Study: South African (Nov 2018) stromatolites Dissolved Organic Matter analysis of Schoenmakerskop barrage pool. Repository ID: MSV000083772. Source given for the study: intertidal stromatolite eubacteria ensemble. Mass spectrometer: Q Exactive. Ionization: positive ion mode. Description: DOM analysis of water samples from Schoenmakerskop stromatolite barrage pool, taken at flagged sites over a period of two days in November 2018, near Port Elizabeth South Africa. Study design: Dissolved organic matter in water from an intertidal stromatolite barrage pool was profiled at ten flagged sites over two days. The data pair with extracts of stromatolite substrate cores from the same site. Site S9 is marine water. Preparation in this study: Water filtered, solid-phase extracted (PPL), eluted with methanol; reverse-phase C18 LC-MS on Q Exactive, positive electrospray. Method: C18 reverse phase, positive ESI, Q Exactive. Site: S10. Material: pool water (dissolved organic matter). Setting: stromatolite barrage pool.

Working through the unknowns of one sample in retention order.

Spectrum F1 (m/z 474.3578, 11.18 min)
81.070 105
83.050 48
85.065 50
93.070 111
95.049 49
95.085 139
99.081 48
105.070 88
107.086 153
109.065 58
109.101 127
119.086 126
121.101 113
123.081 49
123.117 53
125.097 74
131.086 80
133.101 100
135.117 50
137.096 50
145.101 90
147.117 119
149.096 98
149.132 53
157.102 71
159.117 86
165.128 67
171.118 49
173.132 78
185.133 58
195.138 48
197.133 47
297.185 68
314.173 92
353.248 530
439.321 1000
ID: C29H48NO4+; most likely C29H44O4 as [M+NH4]+. No structure assigned. (p = 0.90).
Assigned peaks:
  m/z 439.321 C29H43O3+ (loss of H2O + NH3)
  m/z 197.133 C15H17+
  m/z 195.138 C12H19O2+
  m/z 185.133 C14H17+
  m/z 173.132 C13H17+
  m/z 171.118 C13H15+
  m/z 165.128 C11H17O+
  m/z 159.117 C12H15+
  m/z 157.102 C12H13+
  m/z 149.132 C11H17+
  m/z 149.096 C10H13O+
  m/z 147.117 C11H15+
  m/z 145.101 C11H13+
  m/z 137.096 C9H13O+
  m/z 135.117 C10H15+
  m/z 133.101 C10H13+
  m/z 131.086 C10H11+
  m/z 125.097 C8H13O+
  m/z 123.117 C9H15+
  m/z 123.081 C8H11O+
  m/z 119.086 C9H11+
  m/z 109.101 C8H13+
  m/z 109.065 C7H9O+
  m/z 107.086 C8H11+
  m/z 105.070 C8H9+
  m/z 99.081 C6H11O+
  m/z 95.085 C7H11+
  m/z 95.049 C6H7O+
  m/z 93.070 C7H9+
  m/z 85.065 C5H9O+
  m/z 83.050 C5H7O+
  m/z 81.070 C6H9+

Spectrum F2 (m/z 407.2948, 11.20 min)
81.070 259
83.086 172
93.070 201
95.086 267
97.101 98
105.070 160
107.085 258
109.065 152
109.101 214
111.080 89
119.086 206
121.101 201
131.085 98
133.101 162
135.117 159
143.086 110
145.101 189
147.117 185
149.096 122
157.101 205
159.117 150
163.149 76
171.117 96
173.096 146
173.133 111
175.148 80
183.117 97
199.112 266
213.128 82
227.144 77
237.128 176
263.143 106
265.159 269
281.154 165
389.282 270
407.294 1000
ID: Ion formula C28H39O2+; adduct and structure open. (p = 0.97).
Assigned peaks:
  m/z 407.294 precursor
  m/z 281.154 C19H21O2+
  m/z 265.159 C19H21O+
  m/z 263.143 C19H19O+
  m/z 237.128 C17H17O+
  m/z 227.144 C16H19O+
  m/z 213.128 C15H17O+
  m/z 199.112 C14H15O+
  m/z 183.117 C14H15+
  m/z 175.148 C13H19+
  m/z 173.133 C13H17+
  m/z 173.096 C12H13O+
  m/z 171.117 C13H15+
  m/z 163.149 C12H19+
  m/z 159.117 C12H15+
  m/z 157.101 C12H13+
  m/z 149.096 C10H13O+
  m/z 147.117 C11H15+
  m/z 145.101 C11H13+
  m/z 143.086 C11H11+
  m/z 135.117 C10H15+
  m/z 133.101 C10H13+
  m/z 131.085 C10H11+
  m/z 119.086 C9H11+
  m/z 111.080 C7H11O+
  m/z 109.101 C8H13+
  m/z 109.065 C7H9O+
  m/z 107.085 C8H11+
  m/z 105.070 C8H9+
  m/z 97.101 C7H13+
  m/z 95.086 C7H11+
  m/z 93.070 C7H9+
  m/z 83.086 C6H11+
  m/z 81.070 C6H9+

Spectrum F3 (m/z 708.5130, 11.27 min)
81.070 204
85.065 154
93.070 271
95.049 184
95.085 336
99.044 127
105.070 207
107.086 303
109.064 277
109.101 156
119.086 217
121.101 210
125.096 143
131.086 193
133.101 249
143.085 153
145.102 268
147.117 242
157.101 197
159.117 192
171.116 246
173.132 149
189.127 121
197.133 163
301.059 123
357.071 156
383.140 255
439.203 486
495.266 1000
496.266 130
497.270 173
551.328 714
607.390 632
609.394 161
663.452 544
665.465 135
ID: By mass alone: 173.132 C13H17+, 171.116 C13H15+, 159.117 C12H15+, 157.101 C12H13+, 147.117 C11H15+, 145.102 C11H13+, 143.085 C11H11+, 133.101 C10H13+, 131.086 C10H11+, 125.096 C8H13O+, 119.086 C9H11+, 109.101 C8H13+, 109.064 C7H9O+, 107.086 C8H11+, 105.070 C8H9+, 99.044 C5H7O2+, 95.085 C7H11+, 95.049 C6H7O+, 93.070 C7H9+, 85.065 C5H9O+, 81.070 C6H9+.

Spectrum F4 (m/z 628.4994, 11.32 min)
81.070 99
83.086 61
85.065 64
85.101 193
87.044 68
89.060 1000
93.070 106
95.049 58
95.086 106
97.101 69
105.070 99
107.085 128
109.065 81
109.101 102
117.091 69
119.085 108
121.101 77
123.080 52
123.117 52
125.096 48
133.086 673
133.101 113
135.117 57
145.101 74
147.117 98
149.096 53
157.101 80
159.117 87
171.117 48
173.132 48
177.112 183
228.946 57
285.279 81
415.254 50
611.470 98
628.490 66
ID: C32H70NO10+; most likely C32H66O10 as [M+NH4]+. No structure assigned. Likely class: Organooxygen compounds. (p = 0.75).
Chance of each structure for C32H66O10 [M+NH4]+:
  CCCCCCCCCCCCCCOCCOCCOCCOCCOCCOCCOCCOCCOCCO, p=0.38
  not listed, p=0.62
Assigned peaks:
  m/z 415.254 C18H39O10+
  m/z 285.279 C18H37O2+
  m/z 177.112 C8H17O4+
  m/z 173.132 C13H17+
  m/z 171.117 C13H15+
  m/z 159.117 C12H15+
  m/z 157.101 C12H13+
  m/z 149.096 C10H13O+
  m/z 147.117 C11H15+
  m/z 145.101 C11H13+
  m/z 135.117 C10H15+
  m/z 133.101 C10H13+
  m/z 133.086 C6H13O3+
  m/z 125.096 C8H13O+
  m/z 123.117 C9H15+
  m/z 123.080 C8H11O+
  m/z 119.085 C9H11+
  m/z 117.091 C6H13O2+
  m/z 109.101 C8H13+
  m/z 109.065 C7H9O+
  m/z 107.085 C8H11+
  m/z 105.070 C8H9+
  m/z 97.101 C7H13+
  m/z 95.086 C7H11+
  m/z 95.049 C6H7O+
  m/z 93.070 C7H9+
  m/z 89.060 C4H9O2+
  m/z 87.044 C4H7O2+
  m/z 85.101 C6H13+
  m/z 85.065 C5H9O+
  m/z 83.086 C6H11+
  m/z 81.070 C6H9+

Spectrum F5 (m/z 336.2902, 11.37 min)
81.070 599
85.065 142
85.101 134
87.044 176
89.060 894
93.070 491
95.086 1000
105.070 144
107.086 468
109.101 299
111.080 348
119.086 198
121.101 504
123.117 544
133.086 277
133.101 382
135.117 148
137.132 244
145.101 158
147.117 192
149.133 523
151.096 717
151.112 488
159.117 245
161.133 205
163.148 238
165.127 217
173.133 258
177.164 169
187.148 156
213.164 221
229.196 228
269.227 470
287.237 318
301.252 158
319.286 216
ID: Ion formula probably C21H38NO2+. (p = 0.87).
Assigned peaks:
  m/z 319.286 C21H37NO+•
  m/z 301.252 C21H33O+ (loss of H2O + NH3)
  m/z 287.237 C20H31O+ (loss of CH7NO)
  m/z 269.227 C20H29+ (loss of CH9NO2)
  m/z 177.164 C13H21+
  m/z 173.133 C13H17+
  m/z 165.127 C11H17O+
  m/z 163.148 C12H19+
  m/z 161.133 C12H17+
  m/z 159.117 C12H15+
  m/z 151.112 C10H15O+
  m/z 149.133 C11H17+
  m/z 147.117 C11H15+
  m/z 145.101 C11H13+
  m/z 137.132 C10H17+
  m/z 135.117 C10H15+
  m/z 133.101 C10H13+
  m/z 123.117 C9H15+
  m/z 119.086 C9H11+
  m/z 111.080 C7H11O+
  m/z 109.101 C8H13+
  m/z 107.086 C8H11+
  m/z 105.070 C8H9+
  m/z 95.086 C7H11+
  m/z 93.070 C7H9+
  m/z 87.044 C4H7O2+
  m/z 85.101 C6H13+
  m/z 85.065 C5H9O+
  m/z 81.070 C6H9+

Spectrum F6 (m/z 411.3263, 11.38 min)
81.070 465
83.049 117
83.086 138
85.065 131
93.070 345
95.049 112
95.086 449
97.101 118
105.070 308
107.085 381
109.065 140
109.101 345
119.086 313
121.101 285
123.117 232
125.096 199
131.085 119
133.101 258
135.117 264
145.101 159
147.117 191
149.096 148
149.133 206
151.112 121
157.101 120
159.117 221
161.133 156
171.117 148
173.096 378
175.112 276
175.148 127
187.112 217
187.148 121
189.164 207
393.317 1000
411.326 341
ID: Ion formula C28H43O2+; adduct and structure open. Likely class: Steroids and steroid derivatives. (p = 1.00).
Assigned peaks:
  m/z 411.326 precursor
  m/z 189.164 C14H21+
  m/z 187.148 C14H19+
  m/z 187.112 C13H15O+
  m/z 175.148 C13H19+
  m/z 175.112 C12H15O+
  m/z 173.096 C12H13O+
  m/z 171.117 C13H15+
  m/z 161.133 C12H17+
  m/z 159.117 C12H15+
  m/z 157.101 C12H13+
  m/z 151.112 C10H15O+
  m/z 149.133 C11H17+
  m/z 149.096 C10H13O+
  m/z 147.117 C11H15+
  m/z 145.101 C11H13+
  m/z 135.117 C10H15+
  m/z 133.101 C10H13+
  m/z 131.085 C10H11+
  m/z 125.096 C8H13O+
  m/z 123.117 C9H15+
  m/z 119.086 C9H11+
  m/z 109.101 C8H13+
  m/z 109.065 C7H9O+
  m/z 107.085 C8H11+
  m/z 105.070 C8H9+
  m/z 97.101 C7H13+
  m/z 95.086 C7H11+
  m/z 95.049 C6H7O+
  m/z 93.070 C7H9+
  m/z 85.065 C5H9O+
  m/z 83.086 C6H11+
  m/z 83.049 C5H7O+
  m/z 81.070 C6H9+

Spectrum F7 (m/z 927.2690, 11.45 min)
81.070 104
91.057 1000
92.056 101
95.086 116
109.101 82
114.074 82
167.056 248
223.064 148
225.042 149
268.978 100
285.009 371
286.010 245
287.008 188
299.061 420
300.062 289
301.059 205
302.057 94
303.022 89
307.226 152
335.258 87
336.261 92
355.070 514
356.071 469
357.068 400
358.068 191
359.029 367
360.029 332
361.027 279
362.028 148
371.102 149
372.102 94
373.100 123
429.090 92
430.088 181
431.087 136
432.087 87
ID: By mass alone: 109.101 C8H13+, 95.086 C7H11+, 81.070 C6H9+.

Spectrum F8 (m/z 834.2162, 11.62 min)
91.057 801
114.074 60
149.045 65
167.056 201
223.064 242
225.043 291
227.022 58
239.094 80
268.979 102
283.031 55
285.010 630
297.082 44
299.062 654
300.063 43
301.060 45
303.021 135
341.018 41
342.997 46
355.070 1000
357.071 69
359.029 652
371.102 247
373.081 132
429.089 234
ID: Reads as siloxane background ion. (p = 0.95)

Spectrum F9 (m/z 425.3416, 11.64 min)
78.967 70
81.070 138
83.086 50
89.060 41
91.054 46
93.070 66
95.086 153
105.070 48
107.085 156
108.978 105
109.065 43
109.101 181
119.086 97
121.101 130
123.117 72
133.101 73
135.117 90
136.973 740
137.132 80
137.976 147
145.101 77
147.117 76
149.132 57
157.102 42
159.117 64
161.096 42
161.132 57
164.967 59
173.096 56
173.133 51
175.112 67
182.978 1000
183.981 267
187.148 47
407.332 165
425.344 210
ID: Ion formula probably C29H45O2+. Some main peaks are unassigned, so the spectrum may be mixed.

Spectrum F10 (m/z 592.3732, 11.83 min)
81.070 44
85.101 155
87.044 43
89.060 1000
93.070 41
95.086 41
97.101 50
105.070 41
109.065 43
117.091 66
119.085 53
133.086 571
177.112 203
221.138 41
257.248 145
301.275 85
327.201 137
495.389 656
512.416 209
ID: Tentatively CCCCCCCCCCCCOCCOCCOCCOCCOCCOCCOCCOS(=O)(=O)O or a related isomer (C26H54O11S, [M+NH4]+). Likely class: Organic sulfuric acids and derivatives. (p = 0.56).
Chance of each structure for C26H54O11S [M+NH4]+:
  CCCCCCCCCCCCOCCOCCOCCOCCOCCOCCOCCOS(=O)(=O)O, p=0.56
  not listed, p=0.44
Assigned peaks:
  m/z 495.389 C26H55O8+ (loss of H3NO3S)
  m/z 327.201 C14H31O8+
  m/z 257.248 C16H33O2+
  m/z 221.138 C10H21O5+
  m/z 177.112 C8H17O4+
  m/z 133.086 C6H13O3+
  m/z 119.085 C9H11+
  m/z 117.091 C6H13O2+
  m/z 109.065 C7H9O+
  m/z 105.070 C8H9+
  m/z 97.101 C7H13+
  m/z 95.086 C7H11+
  m/z 93.070 C7H9+
  m/z 89.060 C4H9O2+
  m/z 87.044 C4H7O2+
  m/z 85.101 C6H13+
  m/z 81.070 C6H9+

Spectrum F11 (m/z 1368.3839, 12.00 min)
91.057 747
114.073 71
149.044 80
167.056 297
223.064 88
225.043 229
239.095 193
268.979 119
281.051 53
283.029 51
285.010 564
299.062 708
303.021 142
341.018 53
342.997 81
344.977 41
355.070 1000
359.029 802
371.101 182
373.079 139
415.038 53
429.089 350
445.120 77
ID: Reads as siloxane background ion. (p = 0.95)

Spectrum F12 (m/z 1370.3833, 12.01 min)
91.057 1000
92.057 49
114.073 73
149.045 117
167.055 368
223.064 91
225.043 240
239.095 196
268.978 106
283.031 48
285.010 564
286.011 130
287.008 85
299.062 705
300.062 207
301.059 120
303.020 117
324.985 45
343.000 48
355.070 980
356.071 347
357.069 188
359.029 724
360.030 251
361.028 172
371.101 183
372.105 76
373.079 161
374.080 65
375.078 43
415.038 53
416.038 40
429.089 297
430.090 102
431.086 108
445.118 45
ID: Reads as siloxane background ion. (p = 0.95)

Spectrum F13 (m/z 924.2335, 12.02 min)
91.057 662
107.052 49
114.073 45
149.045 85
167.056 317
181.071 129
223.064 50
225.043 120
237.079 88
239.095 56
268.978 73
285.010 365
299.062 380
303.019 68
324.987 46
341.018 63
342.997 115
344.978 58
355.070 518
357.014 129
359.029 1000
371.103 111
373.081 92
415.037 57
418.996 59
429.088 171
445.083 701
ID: Reads as siloxane background ion. (p = 0.95)

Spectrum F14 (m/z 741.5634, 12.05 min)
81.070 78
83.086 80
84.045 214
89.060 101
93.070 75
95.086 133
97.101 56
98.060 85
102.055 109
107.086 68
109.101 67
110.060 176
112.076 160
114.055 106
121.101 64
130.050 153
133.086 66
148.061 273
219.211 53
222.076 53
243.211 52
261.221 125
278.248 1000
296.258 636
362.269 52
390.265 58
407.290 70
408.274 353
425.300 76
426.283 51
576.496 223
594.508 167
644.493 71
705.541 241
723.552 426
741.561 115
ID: Ion formula probably C41H77N2O9+. (p = 0.65).
Assigned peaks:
  m/z 741.561 precursor
  m/z 723.552 C41H75N2O8+ (loss of H2O)
  m/z 705.541 C41H73N2O7+ (loss of 2 H2O)
  m/z 594.508 C36H68NO5+
  m/z 425.300 C23H41N2O5+
  m/z 408.274 C23H38NO5+
  m/z 407.290 C23H39N2O4+
  m/z 362.269 C22H36NO3+
  m/z 296.258 C18H34NO2+
  m/z 278.248 C18H32NO+
  m/z 261.221 C18H29O+
  m/z 243.211 C18H27+
  m/z 222.076 C11H12NO4+
  m/z 219.211 C16H27+
  m/z 148.061 C5H10NO4+
  m/z 130.050 C5H8NO3+
  m/z 114.055 C5H8NO2+
  m/z 112.076 C6H10NO+
  m/z 110.060 C6H8NO+
  m/z 109.101 C8H13+
  m/z 107.086 C8H11+
  m/z 102.055 C4H8NO2+
  m/z 98.060 C5H8NO+
  m/z 97.101 C7H13+
  m/z 95.086 C7H11+
  m/z 93.070 C7H9+
  m/z 84.045 C4H6NO+
  m/z 83.086 C6H11+
  m/z 81.070 C6H9+

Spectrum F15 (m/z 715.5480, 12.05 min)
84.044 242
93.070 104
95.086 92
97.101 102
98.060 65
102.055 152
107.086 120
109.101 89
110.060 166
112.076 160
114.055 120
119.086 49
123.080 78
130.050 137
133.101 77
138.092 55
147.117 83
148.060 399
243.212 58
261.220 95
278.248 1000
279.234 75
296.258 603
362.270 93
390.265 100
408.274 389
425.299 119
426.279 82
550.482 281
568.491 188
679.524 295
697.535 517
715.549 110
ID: Precursor loses H2O to 697.535. By mass alone: 148.060 C5H10NO4+, 147.117 C11H15+, 138.092 C8H12NO+, 133.101 C10H13+, 130.050 C5H8NO3+, 123.080 C8H11O+, 114.055 C5H8NO2+, 112.076 C6H10NO+, 110.060 C6H8NO+, 109.101 C8H13+, 107.086 C8H11+, 102.055 C4H8NO2+, 98.060 C5H8NO+, 97.101 C7H13+, 95.086 C7H11+, 93.070 C7H9+, 84.044 C4H6NO+. Commonly read as 84.044 (glutamate or glutamine fragment), though other structures fit.

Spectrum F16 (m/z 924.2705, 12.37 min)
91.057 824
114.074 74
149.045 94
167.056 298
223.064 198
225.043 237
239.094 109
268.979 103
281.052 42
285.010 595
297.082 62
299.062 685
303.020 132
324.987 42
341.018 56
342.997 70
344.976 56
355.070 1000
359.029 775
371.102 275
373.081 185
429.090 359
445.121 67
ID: Reads as siloxane background ion. (p = 0.95)
